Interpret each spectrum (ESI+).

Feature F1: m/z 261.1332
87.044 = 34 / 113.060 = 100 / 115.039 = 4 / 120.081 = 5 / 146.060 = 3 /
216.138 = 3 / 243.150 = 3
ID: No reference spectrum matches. Tentative formulas, best first: C12H21O6+ (score 0.53, explains 58%). If right, neutral C12H20O6, [M+H]+. Assuming C12H21O6+: fragment formulas: 113.060 C6H9O2+, 87.044 C4H7O2+. Observed at 3.1 min.

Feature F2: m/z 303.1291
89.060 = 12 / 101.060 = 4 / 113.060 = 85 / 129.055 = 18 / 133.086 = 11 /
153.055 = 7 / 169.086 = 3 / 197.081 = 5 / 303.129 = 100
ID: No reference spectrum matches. Tentative formulas, best first: C11H19N4O6+ (score 0.43, explains 100%). By mass alone: 133.086 C6H13O3+, 89.060 C4H9O2+. Observed at 3.3 min.

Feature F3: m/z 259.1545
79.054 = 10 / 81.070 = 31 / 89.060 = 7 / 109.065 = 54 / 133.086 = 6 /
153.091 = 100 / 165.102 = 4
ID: Tentative composition C13H23O5+. Observed at 3.3 min.
Ranked candidates for C13H22O5 [M+H]+: O=C(OCCOCCOCCO)C1=CCCCC1 17% | 2,5,8,11,14-pentaoxabicyclo[13.2.1]octadec-16-ene, C1=CC2CC1OCCOCCOCCOCCO2 3% | something else 80%
Peak assignments: 79.054 C6H7+ | 81.070 C6H9+ | 89.060 C4H9O2+ | 109.065 C7H9O+ | 133.086 C6H13O3+ | 153.091 C9H13O2+

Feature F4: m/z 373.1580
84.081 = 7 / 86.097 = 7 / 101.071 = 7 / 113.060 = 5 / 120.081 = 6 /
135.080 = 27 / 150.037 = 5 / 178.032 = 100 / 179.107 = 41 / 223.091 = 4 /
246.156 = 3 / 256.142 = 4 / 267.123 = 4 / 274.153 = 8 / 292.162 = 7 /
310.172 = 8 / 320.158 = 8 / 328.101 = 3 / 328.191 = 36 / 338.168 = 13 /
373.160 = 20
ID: Likely Desacetyldiltiazem, COc1ccc(C2Sc3ccccc3N(CCN(C)C)C(=O)C2O)cc1 (C20H24N2O3S, [M+H]+). Observed at 2.8 min.
Ranked candidates for C20H24N2O3S [M+H]+: Desacetyldiltiazem, COc1ccc(C2Sc3ccccc3N(CCN(C)C)C(=O)C2O)cc1 83% | something else 17%
Peak assignments: 84.081 C5H10N+ | 86.097 C5H12N+ | 101.071 C4H9N2O+ | 113.060 C6H9O2+ | 120.081 C8H10N+ | 135.080 C9H11O+ | 150.037 C8H8NS+ | 178.032 C9H8NOS+ | 179.107 C11H15O2+ | 223.091 C11H15N2OS+ | 373.160 precursor

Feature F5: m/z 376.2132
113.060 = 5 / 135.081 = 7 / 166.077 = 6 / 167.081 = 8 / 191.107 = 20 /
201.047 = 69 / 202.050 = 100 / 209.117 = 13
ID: Tentative composition C21H30NO5+. A better scan would help confirm this. Observed at 3.4 min.
Peak assignments: 113.060 C6H9O2+ | 135.081 C9H11O+ | 191.107 C12H15O2+ | 202.050 C11H8NO3+ | 209.117 C12H17O3+

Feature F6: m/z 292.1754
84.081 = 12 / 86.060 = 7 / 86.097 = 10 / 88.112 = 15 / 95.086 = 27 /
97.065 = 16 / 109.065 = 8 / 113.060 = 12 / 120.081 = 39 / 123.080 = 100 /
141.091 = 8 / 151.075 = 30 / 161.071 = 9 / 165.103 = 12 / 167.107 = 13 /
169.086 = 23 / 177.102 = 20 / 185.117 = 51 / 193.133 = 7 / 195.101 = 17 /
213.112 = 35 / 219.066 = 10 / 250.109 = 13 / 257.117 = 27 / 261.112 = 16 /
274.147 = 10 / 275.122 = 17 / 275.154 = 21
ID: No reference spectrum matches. Tentative formulas, best first: C13H26NO6+ (score 0.30, explains 65%). By mass alone: 113.060 C6H9O2+, 97.065 C6H9O+, 95.086 C7H11+, 88.112 C5H14N+, 86.097 C5H12N+, 86.060 C4H8NO+, 84.081 C5H10N+. Observed at 2.7 min.

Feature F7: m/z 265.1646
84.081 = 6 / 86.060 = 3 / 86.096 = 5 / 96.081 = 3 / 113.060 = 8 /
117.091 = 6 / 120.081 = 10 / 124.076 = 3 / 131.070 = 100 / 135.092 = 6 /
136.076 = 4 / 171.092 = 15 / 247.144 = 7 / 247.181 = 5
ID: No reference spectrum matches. No formula scored well. By mass alone: 135.092 C8H11N2+, 131.070 C6H11O3+, 120.081 C8H10N+, 117.091 C6H13O2+, 86.096 C5H12N+, 84.081 C5H10N+. Observed at 2.2 min.

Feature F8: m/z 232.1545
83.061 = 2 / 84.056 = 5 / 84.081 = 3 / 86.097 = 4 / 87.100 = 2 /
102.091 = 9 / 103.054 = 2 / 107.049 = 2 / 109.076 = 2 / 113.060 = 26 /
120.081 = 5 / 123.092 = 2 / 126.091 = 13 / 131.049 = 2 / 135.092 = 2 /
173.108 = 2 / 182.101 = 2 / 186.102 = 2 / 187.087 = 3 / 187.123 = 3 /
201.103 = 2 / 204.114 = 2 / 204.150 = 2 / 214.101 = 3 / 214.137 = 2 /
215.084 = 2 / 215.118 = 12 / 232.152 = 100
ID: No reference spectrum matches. No formula scored well. Mass differences fit C6H10O4 to 86.097. By mass alone: 173.108 C11H13N2+, 135.092 C8H11N2+, 126.091 C7H12NO+, 123.092 C7H11N2+, 113.060 C6H9O2+, 109.076 C6H9N2+, 102.091 C5H12NO+, 86.097 C5H12N+, 84.081 C5H10N+, 84.056 C3H6N3+, 83.061 C4H7N2+. Observed at 1.7 min.

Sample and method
Species: Homo sapiens
Acquired on: Q Exactive
Study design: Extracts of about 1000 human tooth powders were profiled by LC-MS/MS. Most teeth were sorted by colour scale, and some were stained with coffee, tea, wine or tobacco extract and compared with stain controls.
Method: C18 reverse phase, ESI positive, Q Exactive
Clinical group: no disease reported
Material: tooth powder
Extract: methanol-water (1:1)
Dataset: phase2 1000 teeth
Keywords: Teeth, Stains
